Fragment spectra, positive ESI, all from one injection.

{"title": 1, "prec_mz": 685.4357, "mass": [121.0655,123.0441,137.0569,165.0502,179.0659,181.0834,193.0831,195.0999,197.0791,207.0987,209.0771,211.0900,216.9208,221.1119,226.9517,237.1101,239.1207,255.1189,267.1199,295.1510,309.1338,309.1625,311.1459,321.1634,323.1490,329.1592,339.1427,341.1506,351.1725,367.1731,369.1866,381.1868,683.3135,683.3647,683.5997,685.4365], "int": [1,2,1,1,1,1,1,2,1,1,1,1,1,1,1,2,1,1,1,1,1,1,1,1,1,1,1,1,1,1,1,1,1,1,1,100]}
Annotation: The ion is C42H63NaO4P+. Another ion of the same compound would help confirm this. It comes off at 11.0 min.

{"title": 2, "prec_mz": 367.1727, "mass": [121.0625,123.0416,132.9858,137.0587,163.0732,164.0810,165.0526,177.0890,179.0672,179.1037,181.0838,183.0627,193.0838,195.0989,209.0764,221.1140,223.0961,235.0947,235.1296,237.1102,238.1134,255.1210,265.1391,277.1417,279.1563,293.1339,295.1527,307.1488,307.1864,309.1306,309.1651,310.1694,311.1803,365.1569,365.1938,367.1724], "int": [31,51,8,27,12,12,12,14,72,12,24,14,25,14,27,15,19,12,14,100,12,8,9,20,11,17,12,23,7,19,25,8,10,16,14,26], "label": ["C6H10NaO+","C5H8NaO2+","","","C8H12NaO2+","","","C9H14NaO2+","","C9H16NaO2+","C8H14NaO3+","C7H12NaO4+","C9H14NaO3+","C9H16NaO3+","","","C12H15O4+","C11H16NaO4+","","C11H18NaO4+","","C11H20NaO5+","","C14H22NaO4+ (C3H6O3 lost)","C14H24NaO4+ (C3H4O3 lost)","","C14H24NaO5+ (C3H4O2 lost)","","","C14H22NaO6+ (C3H6O lost)","","","","","","C17H28NaO7+ (precursor)"]}
Annotation: C17H28NaO7+; most likely C17H28O7 as [M+Na]+. No structure assigned. This scan alone may not settle the call. (p = 0.79). It comes off at 11.1 min.

{"title": 3, "prec_mz": 351.1777, "mass": [90.9769,123.0428,132.9890,137.0958,163.0723,165.0487,171.0400,179.0668,179.1062,181.0837,193.0845,209.0809,216.9210,217.0430,219.1010,219.1387,221.1124,223.0926,233.1131,235.0940,235.1336,236.0990,237.1078,251.1227,265.1426,277.1373,281.1367,291.1193,291.1551,293.1361,294.1362,295.1172,295.1474,349.1614,349.1988,351.1774], "int": [3,15,6,3,4,4,4,14,5,6,13,6,4,4,6,3,5,9,7,66,4,8,18,5,5,5,3,7,8,100,11,6,6,12,14,35], "label": ["","C5H8NaO2+","","","","","","","C11H15O2+","C8H14NaO3+","C9H14NaO3+","C11H13O4+","","","","","","","","C11H16NaO4+","","","","","C13H22NaO4+ (C4H6O2 lost)","","","","","C14H22NaO5+ (C3H6O lost)","","C13H20NaO6+ (C4H8 lost)","","","","C17H28NaO6+ (precursor)"]}
Annotation: C17H28NaO6+; most likely C17H28O6 as [M+Na]+. No structure assigned. This scan alone may not settle the call. (p = 0.82). It comes off at 11.3 min.

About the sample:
Organism: Ceratotherium simum simum
Acquired on: maXis
Preparation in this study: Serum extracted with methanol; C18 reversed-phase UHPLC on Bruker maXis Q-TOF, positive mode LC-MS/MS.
Treatment: digested
Material: serum
Extract: methanol
Dataset: SD Zoo - Rhino serum - 2020
Accession: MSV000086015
